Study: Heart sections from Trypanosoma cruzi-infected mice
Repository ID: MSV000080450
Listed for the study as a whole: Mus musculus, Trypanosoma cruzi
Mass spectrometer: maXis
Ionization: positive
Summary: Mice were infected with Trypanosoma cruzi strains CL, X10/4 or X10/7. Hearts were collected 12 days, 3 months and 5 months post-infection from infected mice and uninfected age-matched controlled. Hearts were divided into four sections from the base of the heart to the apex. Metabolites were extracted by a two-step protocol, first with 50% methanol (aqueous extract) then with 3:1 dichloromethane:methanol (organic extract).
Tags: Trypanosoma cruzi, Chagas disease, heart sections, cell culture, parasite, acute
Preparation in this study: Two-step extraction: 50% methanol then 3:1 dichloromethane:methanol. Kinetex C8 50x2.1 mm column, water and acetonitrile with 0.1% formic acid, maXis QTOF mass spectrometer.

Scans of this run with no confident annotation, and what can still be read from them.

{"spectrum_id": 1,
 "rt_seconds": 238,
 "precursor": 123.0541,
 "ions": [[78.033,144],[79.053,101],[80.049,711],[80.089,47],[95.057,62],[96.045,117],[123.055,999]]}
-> [M+H]+ of C6H6N2O, probably Nicotinamide, NC(=O)c1cccnc1. Estimated probability 0.88.
Ranked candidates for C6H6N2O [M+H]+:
  Nicotinamide, NC(=O)c1cccnc1, p=88%
  something else, p=12%
Peak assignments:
  123.055 C6H7N2O+ (precursor)
  80.049 C5H6N+ loss of HNCO
  78.033 C5H4N+ loss of CH3NO

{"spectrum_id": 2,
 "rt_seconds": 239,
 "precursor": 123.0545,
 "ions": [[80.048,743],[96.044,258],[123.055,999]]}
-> [M+H]+ of C6H6N2O; a weak lead is Nicotinamide, NC(=O)c1cccnc1 or something close to it. Estimated probability 0.57.
Ranked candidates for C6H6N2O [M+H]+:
  Nicotinamide, NC(=O)c1cccnc1, p=40%
  Isonicotinamide, NC(=O)c1ccncc1, p=5%
  something else, p=55%
Peak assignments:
  123.055 C6H7N2O+ (precursor)
  96.044 C5H6NO+ loss of HCN
  80.048 C5H6N+ loss of HNCO

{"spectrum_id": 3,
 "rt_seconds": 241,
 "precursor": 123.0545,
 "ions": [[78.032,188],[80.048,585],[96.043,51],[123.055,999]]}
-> [M+H]+ of C6H6N2O, probably Nicotinamide, NC(=O)c1cccnc1. Estimated probability 0.90.
Ranked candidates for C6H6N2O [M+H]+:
  Nicotinamide, NC(=O)c1cccnc1, p=90%
  something else, p=10%
Peak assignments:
  123.055 C6H7N2O+ (precursor)
  96.043 C5H6NO+ loss of HCN
  80.048 C5H6N+ loss of HNCO
  78.032 C5H4N+ loss of CH3NO

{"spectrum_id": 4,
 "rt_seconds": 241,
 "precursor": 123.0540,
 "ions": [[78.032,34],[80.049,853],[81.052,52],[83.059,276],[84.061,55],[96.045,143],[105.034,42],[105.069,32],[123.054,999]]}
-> [M+H]+ of C6H6N2O, probably Nicotinamide, NC(=O)c1cccnc1. Estimated probability 0.89.
Ranked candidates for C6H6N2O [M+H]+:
  Nicotinamide, NC(=O)c1cccnc1, p=89%
  Isonicotinamide, NC(=O)c1ccncc1, p=6%
  something else, p=5%
Peak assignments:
  123.054 C6H7N2O+ (precursor)
  96.045 C5H6NO+ loss of HCN
  80.049 C5H6N+ loss of HNCO

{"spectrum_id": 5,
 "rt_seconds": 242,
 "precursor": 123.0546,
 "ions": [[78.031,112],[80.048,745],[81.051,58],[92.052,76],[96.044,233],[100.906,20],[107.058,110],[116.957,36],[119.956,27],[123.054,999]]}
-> [M+H]+ of C6H6N2O, probably Nicotinamide, NC(=O)c1cccnc1. Likely class: Pyridines and derivatives. This scan alone may not settle the call. Estimated probability 0.83.
Ranked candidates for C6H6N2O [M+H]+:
  Nicotinamide, NC(=O)c1cccnc1, p=83%
  Isonicotinamide, NC(=O)c1ccncc1, p=5%
  something else, p=12%
Peak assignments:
  123.054 C6H7N2O+ (precursor)
  96.044 C5H6NO+ loss of HCN
  80.048 C5H6N+ loss of HNCO

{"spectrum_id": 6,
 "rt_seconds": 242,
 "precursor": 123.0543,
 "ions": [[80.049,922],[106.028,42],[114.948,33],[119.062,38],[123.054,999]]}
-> [M+H]+ of C6H6N2O; a weak lead is Nicotinamide, NC(=O)c1cccnc1 or something close to it. Estimated probability 0.52.
Ranked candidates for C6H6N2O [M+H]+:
  Nicotinamide, NC(=O)c1cccnc1, p=48%
  something else, p=52%
Peak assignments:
  123.054 C6H7N2O+ (precursor)
  106.028 C6H4NO+ loss of NH3
  80.049 C5H6N+ loss of HNCO

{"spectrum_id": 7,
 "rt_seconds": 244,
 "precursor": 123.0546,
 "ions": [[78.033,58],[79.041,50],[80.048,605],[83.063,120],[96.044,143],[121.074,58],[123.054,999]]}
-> [M+H]+ of C6H6N2O, probably Nicotinamide, NC(=O)c1cccnc1. Estimated probability 0.88.
Ranked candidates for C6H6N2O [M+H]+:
  Nicotinamide, NC(=O)c1cccnc1, p=88%
  something else, p=12%
Peak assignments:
  123.054 C6H7N2O+ (precursor)
  96.044 C5H6NO+ loss of HCN
  80.048 C5H6N+ loss of HNCO
  78.033 C5H4N+ loss of CH3NO

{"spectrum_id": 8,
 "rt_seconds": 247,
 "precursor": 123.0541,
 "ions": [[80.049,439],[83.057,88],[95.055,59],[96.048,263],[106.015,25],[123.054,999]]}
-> [M+H]+ of C6H6N2O, probably Nicotinamide, NC(=O)c1cccnc1. This scan alone may not settle the call. Estimated probability 0.77.
Ranked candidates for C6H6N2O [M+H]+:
  Nicotinamide, NC(=O)c1cccnc1, p=77%
  Isonicotinamide, NC(=O)c1ccncc1, p=5%
  something else, p=18%
Peak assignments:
  123.054 C6H7N2O+ (precursor)
  80.049 C5H6N+ loss of HNCO

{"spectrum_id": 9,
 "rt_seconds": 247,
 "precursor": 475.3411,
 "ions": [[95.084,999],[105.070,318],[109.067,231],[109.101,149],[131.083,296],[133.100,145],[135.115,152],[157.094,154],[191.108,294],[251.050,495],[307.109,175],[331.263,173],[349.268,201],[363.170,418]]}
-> Best ion formula, uncertain: C29H47O5+. Estimated probability 0.57.
Peak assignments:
  349.268 C22H37O3+
  331.263 C22H35O2+
  135.115 C10H15+
  133.100 C10H13+
  131.083 C10H11+
  109.101 C8H13+
  105.070 C8H9+
  95.084 C7H11+

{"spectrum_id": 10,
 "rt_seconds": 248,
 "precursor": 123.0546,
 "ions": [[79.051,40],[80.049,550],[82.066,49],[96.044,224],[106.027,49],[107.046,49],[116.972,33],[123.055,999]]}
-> [M+H]+ of C6H6N2O, probably Nicotinamide, NC(=O)c1cccnc1. Estimated probability 0.86.
Ranked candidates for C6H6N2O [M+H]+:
  Nicotinamide, NC(=O)c1cccnc1, p=86%
  something else, p=14%
Peak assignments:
  123.055 C6H7N2O+ (precursor)
  106.027 C6H4NO+ loss of NH3
  96.044 C5H6NO+ loss of HCN
  80.049 C5H6N+ loss of HNCO

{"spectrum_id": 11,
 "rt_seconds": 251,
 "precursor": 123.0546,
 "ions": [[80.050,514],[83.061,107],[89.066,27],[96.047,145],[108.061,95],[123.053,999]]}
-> Best ion formula, uncertain: C6H7N2O+. Estimated probability 0.62.
Ranked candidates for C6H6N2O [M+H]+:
  Nicotinamide, NC(=O)c1cccnc1, p=17%
  something else, p=83%
Peak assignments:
  123.053 C6H7N2O+ (precursor)
  80.050 C5H6N+ loss of HNCO

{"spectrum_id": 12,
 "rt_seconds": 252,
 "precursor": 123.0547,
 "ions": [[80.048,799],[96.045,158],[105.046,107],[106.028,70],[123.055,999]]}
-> [M+H]+ of C6H6N2O, probably Nicotinamide, NC(=O)c1cccnc1. Estimated probability 0.88.
Ranked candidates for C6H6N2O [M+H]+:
  Nicotinamide, NC(=O)c1cccnc1, p=88%
  something else, p=12%
Peak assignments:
  123.055 C6H7N2O+ (precursor)
  106.028 C6H4NO+ loss of NH3
  80.048 C5H6N+ loss of HNCO

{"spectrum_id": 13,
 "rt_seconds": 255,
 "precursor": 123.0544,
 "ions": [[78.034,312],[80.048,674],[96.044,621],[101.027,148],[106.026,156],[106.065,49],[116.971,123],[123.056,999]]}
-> [M+H]+ of C6H6N2O, probably Nicotinamide, NC(=O)c1cccnc1. Estimated probability 0.88.
Ranked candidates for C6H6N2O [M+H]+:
  Nicotinamide, NC(=O)c1cccnc1, p=88%
  something else, p=12%
Peak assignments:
  123.056 C6H7N2O+ (precursor)
  96.044 C5H6NO+ loss of HCN
  80.048 C5H6N+ loss of HNCO
  78.034 C5H4N+ loss of CH3NO

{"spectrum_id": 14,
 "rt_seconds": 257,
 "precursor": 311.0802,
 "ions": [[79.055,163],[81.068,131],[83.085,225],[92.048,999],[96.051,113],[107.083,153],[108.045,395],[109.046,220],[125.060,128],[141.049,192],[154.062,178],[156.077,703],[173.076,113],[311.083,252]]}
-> [M+H]+ of C12H14N4O4S, probably Sulfadimethoxine, COc1cc(NS(=O)(=O)c2ccc(N)cc2)nc(OC)n1. Estimated probability 0.76.
Ranked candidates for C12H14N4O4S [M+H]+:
  Sulfadimethoxine, COc1cc(NS(=O)(=O)c2ccc(N)cc2)nc(OC)n1, p=76%
  Sulfadoxine, COc1ncnc(NS(=O)(=O)c2ccc(N)cc2)c1OC, p=11%
  sulphamoprine, COc1cc(OC)nc(NS(=O)(=O)c2ccc(N)cc2)n1, p=4%
  something else, p=9%
Peak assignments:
  125.060 C7H9O2+
  108.045 C6H6NO+
  107.083 C8H11+
  92.048 C6H6N+ from *c1ccc(N)cc1
  83.085 C6H11+
  81.068 C6H9+

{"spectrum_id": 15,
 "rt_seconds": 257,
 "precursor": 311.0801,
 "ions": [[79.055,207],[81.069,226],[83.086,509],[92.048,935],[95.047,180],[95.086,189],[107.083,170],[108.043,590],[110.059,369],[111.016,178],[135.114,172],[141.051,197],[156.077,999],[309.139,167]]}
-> [M+H]+ of C12H14N4O4S, probably Sulfadimethoxine, COc1cc(NS(=O)(=O)c2ccc(N)cc2)nc(OC)n1. Estimated probability 0.77.
Ranked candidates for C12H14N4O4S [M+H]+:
  Sulfadimethoxine, COc1cc(NS(=O)(=O)c2ccc(N)cc2)nc(OC)n1, p=77%
  sulphamoprine, COc1cc(OC)nc(NS(=O)(=O)c2ccc(N)cc2)n1, p=10%
  Sulfadoxine, COc1ncnc(NS(=O)(=O)c2ccc(N)cc2)c1OC, p=4%
  something else, p=9%
Peak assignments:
  135.114 C10H15+
  110.059 C6H8NO+
  108.043 C6H6NO+
  107.083 C8H11+
  95.086 C7H11+
  92.048 C6H6N+ from *c1ccc(N)cc1
  83.086 C6H11+
  81.069 C6H9+
  79.055 C6H7+

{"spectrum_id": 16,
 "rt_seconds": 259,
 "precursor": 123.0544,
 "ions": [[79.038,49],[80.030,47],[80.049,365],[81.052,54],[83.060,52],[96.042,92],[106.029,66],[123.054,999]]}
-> [M+H]+ of C6H6N2O, probably Nicotinamide, NC(=O)c1cccnc1. Estimated probability 0.87.
Ranked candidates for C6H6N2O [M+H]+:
  Nicotinamide, NC(=O)c1cccnc1, p=87%
  Isonicotinamide, NC(=O)c1ccncc1, p=6%
  something else, p=7%
Peak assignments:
  123.054 C6H7N2O+ (precursor)
  106.029 C6H4NO+ loss of NH3
  80.049 C5H6N+ loss of HNCO

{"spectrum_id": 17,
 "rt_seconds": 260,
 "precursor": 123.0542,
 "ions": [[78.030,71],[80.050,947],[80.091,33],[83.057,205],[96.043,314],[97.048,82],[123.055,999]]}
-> [M+H]+ of C6H6N2O, probably Nicotinamide, NC(=O)c1cccnc1. Estimated probability 0.88.
Ranked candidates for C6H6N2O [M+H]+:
  Nicotinamide, NC(=O)c1cccnc1, p=88%
  something else, p=12%
Peak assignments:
  123.055 C6H7N2O+ (precursor)
  96.043 C5H6NO+ loss of HCN
  80.050 C5H6N+ loss of HNCO

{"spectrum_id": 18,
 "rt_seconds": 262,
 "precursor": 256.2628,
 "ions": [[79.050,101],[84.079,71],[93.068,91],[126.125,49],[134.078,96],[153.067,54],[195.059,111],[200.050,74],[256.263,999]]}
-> Best ion formula, uncertain: C16H34NO+. This scan alone may not settle the call.

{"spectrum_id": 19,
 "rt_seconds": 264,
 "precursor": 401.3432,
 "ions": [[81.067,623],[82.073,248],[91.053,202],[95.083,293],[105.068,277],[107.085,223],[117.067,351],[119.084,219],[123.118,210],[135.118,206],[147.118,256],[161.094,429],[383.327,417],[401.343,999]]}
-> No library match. No confident formula. Precursor loses H2O to 383.327. By mass alone: 107.085 C8H11+.

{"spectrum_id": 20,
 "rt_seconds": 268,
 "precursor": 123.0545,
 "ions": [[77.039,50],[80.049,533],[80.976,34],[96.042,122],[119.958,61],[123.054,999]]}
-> C6H7N2O+; most likely C6H6N2O as [M+H]+. No structure assigned. Estimated probability 0.76.
Ranked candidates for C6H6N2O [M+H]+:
  Nicotinamide, NC(=O)c1cccnc1, p=30%
  Isonicotinamide, NC(=O)c1ccncc1, p=22%
  something else, p=48%
Peak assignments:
  123.054 C6H7N2O+ (precursor)
  80.049 C5H6N+ loss of HNCO

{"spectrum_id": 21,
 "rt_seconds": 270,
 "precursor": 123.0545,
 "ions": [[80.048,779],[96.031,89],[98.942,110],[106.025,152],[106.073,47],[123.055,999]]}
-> Tentatively Nicotinamide, NC(=O)c1cccnc1 (C6H6N2O, [M+H]+). Estimated probability 0.64.
Ranked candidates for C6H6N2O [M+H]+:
  Nicotinamide, NC(=O)c1cccnc1, p=64%
  Isonicotinamide, NC(=O)c1ccncc1, p=6%
  something else, p=30%
Peak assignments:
  123.055 C6H7N2O+ (precursor)
  80.048 C5H6N+ loss of HNCO

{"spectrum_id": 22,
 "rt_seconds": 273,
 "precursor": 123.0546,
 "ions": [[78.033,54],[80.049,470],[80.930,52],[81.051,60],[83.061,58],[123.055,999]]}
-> Likely Nicotinamide, NC(=O)c1cccnc1 or a close isomer (C6H6N2O, [M+H]+). Estimated probability 0.83.
Ranked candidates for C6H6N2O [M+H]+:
  Nicotinamide, NC(=O)c1cccnc1, p=47%
  something else, p=53%
Peak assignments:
  123.055 C6H7N2O+ (precursor)
  80.049 C5H6N+ loss of HNCO
  78.033 C5H4N+ loss of CH3NO

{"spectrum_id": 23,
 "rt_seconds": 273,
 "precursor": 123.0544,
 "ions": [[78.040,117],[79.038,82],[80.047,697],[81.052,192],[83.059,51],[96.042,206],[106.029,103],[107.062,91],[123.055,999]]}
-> Ion formula C6H7N2O+; adduct and structure open. This scan alone may not settle the call.

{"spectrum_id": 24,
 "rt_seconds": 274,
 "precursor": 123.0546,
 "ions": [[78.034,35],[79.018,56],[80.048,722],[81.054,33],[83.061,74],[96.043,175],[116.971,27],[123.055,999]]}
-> [M+H]+ of C6H6N2O, probably Nicotinamide, NC(=O)c1cccnc1. Likely class: Pyridines and derivatives. Estimated probability 0.88.
Ranked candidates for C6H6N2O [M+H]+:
  Nicotinamide, NC(=O)c1cccnc1, p=88%
  something else, p=12%
Peak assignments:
  123.055 C6H7N2O+ (precursor)
  96.043 C5H6NO+ loss of HCN
  80.048 C5H6N+ loss of HNCO
  79.018 C5H3O+ loss of CH4N2
  78.034 C5H4N+ loss of CH3NO

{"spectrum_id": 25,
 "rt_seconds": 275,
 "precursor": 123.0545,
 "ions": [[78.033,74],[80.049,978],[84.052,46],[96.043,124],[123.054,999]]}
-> [M+H]+ of C6H6N2O, probably Nicotinamide, NC(=O)c1cccnc1. Estimated probability 0.89.
Ranked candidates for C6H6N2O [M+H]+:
  Nicotinamide, NC(=O)c1cccnc1, p=89%
  something else, p=11%
Peak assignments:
  123.054 C6H7N2O+ (precursor)
  96.043 C5H6NO+ loss of HCN
  80.049 C5H6N+ loss of HNCO
  78.033 C5H4N+ loss of CH3NO

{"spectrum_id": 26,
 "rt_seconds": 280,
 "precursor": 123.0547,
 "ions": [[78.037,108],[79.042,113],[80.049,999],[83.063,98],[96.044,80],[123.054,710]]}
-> Tentatively Nicotinamide, NC(=O)c1cccnc1 (C6H6N2O, [M+H]+). Estimated probability 0.63.
Ranked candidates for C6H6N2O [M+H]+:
  Nicotinamide, NC(=O)c1cccnc1, p=63%
  something else, p=37%
Peak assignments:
  123.054 C6H7N2O+ (precursor)
  96.044 C5H6NO+ loss of HCN
  80.049 C5H6N+ loss of HNCO

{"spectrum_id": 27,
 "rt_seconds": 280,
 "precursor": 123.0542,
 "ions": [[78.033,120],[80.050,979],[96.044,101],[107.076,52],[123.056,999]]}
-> [M+H]+ of C6H6N2O, probably Nicotinamide, NC(=O)c1cccnc1. Estimated probability 0.89.
Ranked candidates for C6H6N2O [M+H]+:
  Nicotinamide, NC(=O)c1cccnc1, p=89%
  something else, p=11%
Peak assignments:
  123.056 C6H7N2O+ (precursor)
  96.044 C5H6NO+ loss of HCN
  80.050 C5H6N+ loss of HNCO
  78.033 C5H4N+ loss of CH3NO

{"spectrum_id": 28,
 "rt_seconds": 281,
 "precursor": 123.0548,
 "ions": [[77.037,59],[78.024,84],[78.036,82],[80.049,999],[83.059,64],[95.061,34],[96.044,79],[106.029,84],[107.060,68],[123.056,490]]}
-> [M+H]+ of C6H6N2O, probably Nicotinamide, NC(=O)c1cccnc1. Likely class: Pyridines and derivatives. Estimated probability 0.87.
Ranked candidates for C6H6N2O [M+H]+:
  Nicotinamide, NC(=O)c1cccnc1, p=87%
  something else, p=13%
Peak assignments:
  106.029 C6H4NO+ loss of NH3
  96.044 C5H6NO+ loss of HCN
  80.049 C5H6N+ loss of HNCO

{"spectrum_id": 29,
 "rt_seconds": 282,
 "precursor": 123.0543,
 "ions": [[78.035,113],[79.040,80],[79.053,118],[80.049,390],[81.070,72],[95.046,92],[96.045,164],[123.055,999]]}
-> [M+H]+ of C6H6N2O, probably Nicotinamide, NC(=O)c1cccnc1. Likely class: Pyridines and derivatives. Estimated probability 0.86.
Ranked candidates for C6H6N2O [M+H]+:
  Nicotinamide, NC(=O)c1cccnc1, p=86%
  something else, p=14%
Peak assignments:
  123.055 C6H7N2O+ (precursor)
  96.045 C5H6NO+ loss of HCN
  80.049 C5H6N+ loss of HNCO
  78.035 C5H4N+ loss of CH3NO
